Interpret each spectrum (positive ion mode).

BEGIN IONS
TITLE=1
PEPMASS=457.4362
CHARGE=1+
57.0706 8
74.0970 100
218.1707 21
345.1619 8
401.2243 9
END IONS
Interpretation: Low-mass fragments fit 74.0970 C4H12N+. Candidate ion formulas, none certain: C27H57N2O3+, score 0.23. Eluted at 668 s.

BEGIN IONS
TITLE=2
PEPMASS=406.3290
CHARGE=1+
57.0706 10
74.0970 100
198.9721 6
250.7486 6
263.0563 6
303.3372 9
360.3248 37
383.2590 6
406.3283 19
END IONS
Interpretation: Losses from the precursor: CH2O2 to 360.3248. Best ion formula, uncertain: C23H45NNaO3+. A better scan would help confirm this. Eluted at 668 s.
Possible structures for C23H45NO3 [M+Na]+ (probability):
  Serinolamide A, CCCCCCCCCCCCCC=CCCC(=O)N(C)C(CO)COC (21%)
  other (79%)

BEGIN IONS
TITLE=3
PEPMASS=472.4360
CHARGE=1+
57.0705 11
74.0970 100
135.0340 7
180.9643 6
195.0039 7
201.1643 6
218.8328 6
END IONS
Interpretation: Best ion formula, uncertain: C28H58NO4+. Eluted at 668 s.

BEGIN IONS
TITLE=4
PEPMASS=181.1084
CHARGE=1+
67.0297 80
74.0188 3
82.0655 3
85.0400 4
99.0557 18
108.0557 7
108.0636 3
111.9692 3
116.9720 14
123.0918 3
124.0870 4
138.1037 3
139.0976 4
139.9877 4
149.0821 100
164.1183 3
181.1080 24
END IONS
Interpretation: Losses from the precursor: CH4O to 149.0821. Best ion formula, uncertain: C8H13N4O+. Eluted at 669 s.

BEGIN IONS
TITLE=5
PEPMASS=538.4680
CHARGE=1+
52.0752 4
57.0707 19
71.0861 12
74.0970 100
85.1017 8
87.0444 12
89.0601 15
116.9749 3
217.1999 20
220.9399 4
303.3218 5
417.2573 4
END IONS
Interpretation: Best ion formula, uncertain: C29H64NO7+. Eluted at 670 s.

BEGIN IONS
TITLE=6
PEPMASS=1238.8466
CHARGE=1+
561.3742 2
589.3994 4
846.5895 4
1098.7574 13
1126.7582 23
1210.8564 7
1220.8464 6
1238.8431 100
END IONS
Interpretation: Tentatively CC=CCC(C)C(O)C1C(=O)NC(CC)C(=O)N(C)CC(=O)N(C)C(CC(C)C)C(=O)NC(C(C)C)C(=O)N(C)C(CC(C)C)C(=O)NC(C)C(=O)N(C)C(C)C(=O)N(C)C(CC(C)C)C(=O)N(C)C(CC(C)C)C(=O)N(C)C(C(C)C)C(=O)N1C or a related isomer (C63H113N11O12, [M+Na]+). Class: Peptidomimetics. Eluted at 672 s.
Possible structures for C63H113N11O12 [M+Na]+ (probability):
  Alisporivir, CC=CCC(C)C(O)C1C(=O)NC(CC)C(=O)N(C)C(C)C(=O)N(CC)C(C(C)C)C(=O)NC(C(C)C)C(=O)N(C)C(CC(C)C)C(=O)NC(C)C(=O)NC(C)C(=O)N(C)C(CC(C)C)C(=O)N(C)C(CC(C)C)C(=O)N(C)C(C(C)C)C(=O)N1C (30%)
  CC=CCC(C)C(O)C1C(=O)NC(CC)C(=O)N(C)C(C)C(=O)N(C)C(CC(C)C)C(=O)NC(C(C)C)C(=O)N(C)C(CC(C)C)C(=O)NC(C)C(=O)NC(C)C(=O)N(C)C(CC(C)C)C(=O)N(C)C(CC(C)C)C(=O)N(C)C(C(C)C)C(=O)N1C (11%)
  Cyclosporin D, CC=CCC(C)C(O)C1C(=O)NC(C(C)C)C(=O)N(C)CC(=O)N(C)C(CC(C)C)C(=O)NC(C(C)C)C(=O)N(C)C(CC(C)C)C(=O)NC(C)C(=O)NC(C)C(=O)N(C)C(CC(C)C)C(=O)N(C)C(CC(C)C)C(=O)N(C)C(C(C)C)C(=O)N1C (9%)
  CC=CCC(C)C(O)C1C(=O)NC(CC)C(=O)N(C)CC(=O)N(C)C(CC(C)C)C(=O)NC(C(C)C)C(=O)N(C)C(CC(C)C)C(=O)NC(C)C(=O)N(C)C(C)C(=O)N(C)C(CC(C)C)C(=O)N(C)C(CC(C)C)C(=O)N(C)C(C(C)C)C(=O)N1C (8%)
  CC=CCC(C)C(O)C1C(=O)NC(CC)C(=O)N(C)CC(=O)N(C)C(CC(C)C)C(=O)N(C)C(C(C)C)C(=O)N(C)C(CC(C)C)C(=O)NC(C)C(=O)NC(C)C(=O)N(C)C(CC(C)C)C(=O)N(C)C(CC(C)C)C(=O)N(C)C(C(C)C)C(=O)N1C (6%)
  other (36%)

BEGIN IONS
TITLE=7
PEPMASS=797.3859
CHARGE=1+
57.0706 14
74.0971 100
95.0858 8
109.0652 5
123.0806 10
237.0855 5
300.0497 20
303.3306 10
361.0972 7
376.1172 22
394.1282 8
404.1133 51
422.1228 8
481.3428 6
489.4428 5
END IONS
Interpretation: Ion C42H57N2O13+, likely [M+H]+ of C42H56N2O13; structure open. A better scan would help confirm this. Eluted at 674 s.

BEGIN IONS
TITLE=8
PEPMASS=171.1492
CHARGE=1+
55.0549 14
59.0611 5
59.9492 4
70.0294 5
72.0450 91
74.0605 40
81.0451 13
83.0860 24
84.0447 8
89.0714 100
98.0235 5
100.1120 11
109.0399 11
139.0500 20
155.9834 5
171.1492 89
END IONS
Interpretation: Tentatively 3-Cyclohexyl-1,1-dimethylurea, CN(C)C(=O)NC1CCCCC1 or a related isomer (C9H18N2O, [M+H]+). Eluted at 675 s.
Possible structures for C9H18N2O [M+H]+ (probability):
  3-Cyclohexyl-1,1-dimethylurea, CN(C)C(=O)NC1CCCCC1 (31%)
  other (69%)

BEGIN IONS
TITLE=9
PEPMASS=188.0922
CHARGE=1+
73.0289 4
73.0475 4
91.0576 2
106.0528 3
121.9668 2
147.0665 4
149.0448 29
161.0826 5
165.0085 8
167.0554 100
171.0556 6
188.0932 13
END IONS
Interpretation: Reads as siloxane background ion. Eluted at 676 s.

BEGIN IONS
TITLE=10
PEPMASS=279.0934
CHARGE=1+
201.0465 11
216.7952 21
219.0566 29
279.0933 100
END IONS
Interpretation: Losses from the precursor: C6H6 to 201.0465. Best ion formula, uncertain: C18H16OP+. Eluted at 678 s.

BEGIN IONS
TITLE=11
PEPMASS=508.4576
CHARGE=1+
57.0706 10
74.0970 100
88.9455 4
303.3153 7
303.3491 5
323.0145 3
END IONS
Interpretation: Ion formula C28H62NO6+; adduct and structure open. A better scan would help confirm this. Eluted at 679 s.

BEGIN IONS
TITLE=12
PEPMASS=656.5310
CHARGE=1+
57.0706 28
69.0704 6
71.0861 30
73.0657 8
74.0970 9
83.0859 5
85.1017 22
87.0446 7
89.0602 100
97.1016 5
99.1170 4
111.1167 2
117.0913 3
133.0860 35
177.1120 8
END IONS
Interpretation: [M+NH4]+ of C34H70O10; probably CCCCCCCCCCCCCCCCOCCOCCOCCOCCOCCOCCOCCOCCOCCO or a near isomer. Class: Organooxygen compounds. Eluted at 681 s.
Possible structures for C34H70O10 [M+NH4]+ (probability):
  CCCCCCCCCCCCCCCCOCCOCCOCCOCCOCCOCCOCCOCCOCCO (71%)
  other (29%)

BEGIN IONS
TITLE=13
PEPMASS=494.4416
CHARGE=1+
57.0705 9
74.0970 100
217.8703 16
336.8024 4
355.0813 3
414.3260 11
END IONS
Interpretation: Best ion formula, uncertain: C27H60NO6+. A better scan would help confirm this. Eluted at 681 s.

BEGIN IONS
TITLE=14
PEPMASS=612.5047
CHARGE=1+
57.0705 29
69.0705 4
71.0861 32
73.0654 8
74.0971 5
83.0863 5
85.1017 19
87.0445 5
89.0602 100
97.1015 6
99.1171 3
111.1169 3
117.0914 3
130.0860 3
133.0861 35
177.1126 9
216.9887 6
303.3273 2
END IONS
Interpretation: Tentatively CCCCCCCCCCCCOCCOCCOCCOCCOCCOCCOCCOCCOCCCC or a related isomer (C32H66O9, [M+NH4]+). Class: Organooxygen compounds. Eluted at 682 s.
Possible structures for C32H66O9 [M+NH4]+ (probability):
  CCCCCCCCCCCCOCCOCCOCCOCCOCCOCCOCCOCCOCCCC (65%)
  CCCCCCCCCCCCCCCCOCCOCCOCCOCCOCCOCCOCCOCCO (4%)
  other (31%)

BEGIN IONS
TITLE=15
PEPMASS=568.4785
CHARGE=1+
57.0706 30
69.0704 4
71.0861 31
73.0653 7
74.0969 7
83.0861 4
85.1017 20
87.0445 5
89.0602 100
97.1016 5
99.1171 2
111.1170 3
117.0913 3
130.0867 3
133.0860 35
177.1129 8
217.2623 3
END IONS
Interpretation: Tentatively CCCCCCCCCCCCCCCCOCCOCCOCCOCCOCCOCCOCCO or a related isomer (C30H62O8, [M+NH4]+). Class: Organooxygen compounds. Eluted at 682 s.
Possible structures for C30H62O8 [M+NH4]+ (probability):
  CCCCCCCCCCCCCCCCOCCOCCOCCOCCOCCOCCOCCO (66%)
  other (34%)

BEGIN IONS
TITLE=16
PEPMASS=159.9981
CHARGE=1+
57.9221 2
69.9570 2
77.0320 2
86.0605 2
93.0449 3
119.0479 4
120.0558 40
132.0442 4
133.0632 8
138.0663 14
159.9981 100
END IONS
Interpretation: Not annotated. Eluted at 683 s.

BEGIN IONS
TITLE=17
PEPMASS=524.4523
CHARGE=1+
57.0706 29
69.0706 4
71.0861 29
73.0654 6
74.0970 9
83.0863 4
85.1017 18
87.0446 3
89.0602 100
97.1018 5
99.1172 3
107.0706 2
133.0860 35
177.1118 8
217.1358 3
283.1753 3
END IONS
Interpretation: Tentatively CCCCCCCCCCCCCCCCOCCOCCOCCOCCOCCOCCO or a related isomer (C28H58O7, [M+NH4]+). Class: Organooxygen compounds. Eluted at 683 s.
Possible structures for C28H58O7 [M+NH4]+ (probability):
  CCCCCCCCCCCCCCCCOCCOCCOCCOCCOCCOCCO (67%)
  other (33%)

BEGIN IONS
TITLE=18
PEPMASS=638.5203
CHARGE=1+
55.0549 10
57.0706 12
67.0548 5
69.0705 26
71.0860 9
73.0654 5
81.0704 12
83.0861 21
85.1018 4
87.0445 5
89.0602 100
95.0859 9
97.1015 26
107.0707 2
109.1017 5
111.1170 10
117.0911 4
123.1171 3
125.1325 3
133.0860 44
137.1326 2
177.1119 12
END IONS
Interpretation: Tentatively CCCCCCCCC=CCCCCCCCCOCCOCCOCCOCCOCCOCCOCCOCCO or a related isomer (C34H68O9, [M+NH4]+). Eluted at 684 s.
Possible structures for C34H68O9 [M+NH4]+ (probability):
  CCCCCCCCC=CCCCCCCCCOCCOCCOCCOCCOCCOCCOCCOCCO (53%)
  CCCCCCCCC=CCCCCCCCCC(O)COCCOCCOCCOCCOCCOCCOCCO (6%)
  other (41%)

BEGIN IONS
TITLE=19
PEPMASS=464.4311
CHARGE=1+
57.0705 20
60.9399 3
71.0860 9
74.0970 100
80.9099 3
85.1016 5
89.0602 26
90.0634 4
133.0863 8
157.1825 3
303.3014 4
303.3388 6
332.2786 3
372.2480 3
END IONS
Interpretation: Low-mass fragments fit 133.0863 C6H13O3+, 89.0602 C4H9O2+, 71.0860 C5H11+. Commonly read as 89.0602 (polyethylene glycol unit), though other structures fit. Eluted at 684 s.

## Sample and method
Mass spectrometer: Q Exactive HF
Preparation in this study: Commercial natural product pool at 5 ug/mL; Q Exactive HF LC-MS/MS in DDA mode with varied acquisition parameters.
Method: DDA, Top 10
Material: commercial natural products pool
Dose: 5 ug/mL
Data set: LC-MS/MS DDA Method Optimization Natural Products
